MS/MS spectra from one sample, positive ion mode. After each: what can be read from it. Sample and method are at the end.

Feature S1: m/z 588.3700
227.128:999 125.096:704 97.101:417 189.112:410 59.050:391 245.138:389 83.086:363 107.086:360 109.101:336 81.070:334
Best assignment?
C30H54NO10+; most likely C30H50O10 as [M+NH4]+. No structure assigned. Estimated probability 0.85. Eluted at 3.8 min.
Peaks:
245.138: C12H21O5+
227.128: C12H19O4+
189.112: C9H17O4+
125.096: C8H13O+
109.101: C8H13+
107.086: C8H11+
97.101: C7H13+
83.086: C6H11+
81.070: C6H9+
59.050: C3H7O+

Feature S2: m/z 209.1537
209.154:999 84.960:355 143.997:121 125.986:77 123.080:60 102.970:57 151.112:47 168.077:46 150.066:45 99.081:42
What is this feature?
C13H21O2+; most likely C13H20O2 as [M+H]+. No structure assigned. Eluted at 3.8 min.

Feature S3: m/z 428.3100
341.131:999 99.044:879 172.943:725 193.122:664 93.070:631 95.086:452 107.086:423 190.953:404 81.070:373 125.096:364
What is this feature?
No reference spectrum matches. No formula scored well. Small ions: 125.096 C8H13O+, 107.086 C8H11+, 99.044 C5H7O2+, 95.086 C7H11+, 93.070 C7H9+, 81.070 C6H9+. Eluted at 3.8 min.

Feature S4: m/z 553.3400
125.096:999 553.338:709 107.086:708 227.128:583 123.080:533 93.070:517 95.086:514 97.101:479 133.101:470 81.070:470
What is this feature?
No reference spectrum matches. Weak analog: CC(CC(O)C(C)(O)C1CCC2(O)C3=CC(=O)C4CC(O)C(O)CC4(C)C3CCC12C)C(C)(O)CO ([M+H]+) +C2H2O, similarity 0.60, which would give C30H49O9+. Ranked ion formulas (unconfirmed): C29H50N2O6P+ (100% of fragment height). Small ions: 133.101 C10H13+, 125.096 C8H13O+, 107.086 C8H11+, 97.101 C7H13+, 95.086 C7H11+, 93.070 C7H9+, 81.070 C6H9+. Eluted at 3.8 min.

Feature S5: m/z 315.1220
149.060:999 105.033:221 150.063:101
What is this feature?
[M+H]+ of C18H18O5, probably Diethylene glycol dibenzoate, O=C(OCCOCCOC(=O)c1ccccc1)c1ccccc1. Estimated probability 0.84. Eluted at 3.8 min.
Structure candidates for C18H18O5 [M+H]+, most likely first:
Diethylene glycol dibenzoate, O=C(OCCOCCOC(=O)c1ccccc1)c1ccccc1 84%
something else 16%
Peaks:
149.060: C9H9O2+ (piece *CCOC(=O)c1ccccc1)
105.033: C7H5O+ benzoyl

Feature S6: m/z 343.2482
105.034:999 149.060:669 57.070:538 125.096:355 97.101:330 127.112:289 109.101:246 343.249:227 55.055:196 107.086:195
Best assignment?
C19H35O5+; most likely C19H34O5 as [M+H]+. No structure assigned. Estimated probability 0.76. Eluted at 3.8 min.
Peaks:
343.249: C19H35O5+ precursor
149.060: C9H9O2+
127.112: C8H15O+
125.096: C8H13O+
109.101: C8H13+
107.086: C8H11+
105.034: C7H5O+
97.101: C7H13+
57.070: C4H9+
55.055: C4H7+

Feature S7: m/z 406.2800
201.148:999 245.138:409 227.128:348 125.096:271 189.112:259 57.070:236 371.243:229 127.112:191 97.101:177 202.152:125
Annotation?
Ion formula probably C20H40NO7+. Eluted at 3.8 min.
Peaks:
371.243: C20H35O6+ (H2O + NH3 lost)
245.138: C12H21O5+
201.148: C11H21O3+
189.112: C9H17O4+
127.112: C8H15O+
125.096: C8H13O+
97.101: C7H13+
57.070: C4H9+

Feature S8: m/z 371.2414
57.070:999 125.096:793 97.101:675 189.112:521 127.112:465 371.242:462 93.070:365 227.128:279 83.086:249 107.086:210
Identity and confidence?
Ion formula probably C20H35O6+. Estimated probability 0.88. Eluted at 3.8 min.
Peaks:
371.242: C20H35O6+ precursor
227.128: C12H19O4+
189.112: C9H17O4+
127.112: C8H15O+
125.096: C8H13O+
107.086: C8H11+
97.101: C7H13+
93.070: C7H9+
83.086: C6H11+
57.070: C4H9+

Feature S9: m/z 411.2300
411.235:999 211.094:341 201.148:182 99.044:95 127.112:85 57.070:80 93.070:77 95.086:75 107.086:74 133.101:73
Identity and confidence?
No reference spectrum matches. No formula scored well. Small ions: 133.101 C10H13+, 107.086 C8H11+, 99.044 C5H7O2+, 95.086 C7H11+, 93.070 C7H9+, 57.070 C4H9+. Eluted at 3.8 min.

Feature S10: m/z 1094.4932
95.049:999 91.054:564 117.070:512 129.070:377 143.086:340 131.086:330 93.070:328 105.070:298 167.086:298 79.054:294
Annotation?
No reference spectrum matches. No formula scored well. Small ions: 143.086 C11H11+, 131.086 C10H11+, 129.070 C10H9+, 117.070 C9H9+, 105.070 C8H9+, 95.049 C6H7O+, 93.070 C7H9+, 91.054 C7H7+, 79.054 C6H7+. Possible markers: 91.054 (benzyl or tropylium). Eluted at 3.8 min.

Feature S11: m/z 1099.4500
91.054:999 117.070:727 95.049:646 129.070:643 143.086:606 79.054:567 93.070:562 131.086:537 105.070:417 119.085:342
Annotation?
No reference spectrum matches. No formula scored well. Small ions: 143.086 C11H11+, 131.086 C10H11+, 129.070 C10H9+, 119.085 C9H11+, 117.070 C9H9+, 105.070 C8H9+, 95.049 C6H7O+, 93.070 C7H9+, 91.054 C7H7+, 79.054 C6H7+. Possible markers: 91.054 (benzyl or tropylium). Eluted at 3.8 min.

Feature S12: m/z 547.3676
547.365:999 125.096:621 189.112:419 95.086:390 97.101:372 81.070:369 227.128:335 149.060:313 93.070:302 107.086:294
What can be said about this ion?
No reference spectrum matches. Ranked ion formulas (unconfirmed): C29H57O5P2+ (100% of fragment height). Small ions: 125.096 C8H13O+, 107.086 C8H11+, 97.101 C7H13+, 95.086 C7H11+, 93.070 C7H9+, 81.070 C6H9+. Eluted at 3.8 min.

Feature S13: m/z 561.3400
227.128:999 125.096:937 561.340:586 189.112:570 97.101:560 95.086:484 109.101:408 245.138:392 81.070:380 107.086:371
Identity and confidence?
Ion formula probably C30H50NaO8+. This ion alone may not settle the call. Estimated probability 0.77. Eluted at 3.9 min.
Peaks:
561.340: C30H50NaO8+ precursor
245.138: C12H21O5+
227.128: C12H19O4+
189.112: C9H17O4+
125.096: C8H13O+
109.101: C8H13+
107.086: C8H11+
97.101: C7H13+
95.086: C7H11+
81.070: C6H9+

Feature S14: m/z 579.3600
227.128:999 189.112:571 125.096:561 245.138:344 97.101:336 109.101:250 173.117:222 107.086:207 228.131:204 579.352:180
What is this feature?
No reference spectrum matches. No formula scored well. Small ions: 125.096 C8H13O+, 109.101 C8H13+, 107.086 C8H11+, 97.101 C7H13+. Eluted at 3.9 min.

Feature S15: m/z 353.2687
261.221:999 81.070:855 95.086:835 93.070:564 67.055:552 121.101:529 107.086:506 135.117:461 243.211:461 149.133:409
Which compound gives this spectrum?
A weak lead: MG 18:3, C21H36O4, [M+H]+. Estimated probability 0.57. Eluted at 3.9 min.
Peaks:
261.221: C18H29O+ (C3H8O3 lost)
243.211: C18H27+
149.133: C11H17+
135.117: C10H15+
107.086: C8H11+
95.086: C7H11+
93.070: C7H9+
81.070: C6H9+
67.055: C5H7+

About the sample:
Species: Homo sapiens
Mass spectrometer: Q Exactive
Extract: ethanol-water (9:1)
Method: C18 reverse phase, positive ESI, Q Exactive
Material: arm skin swab
Time: day 4
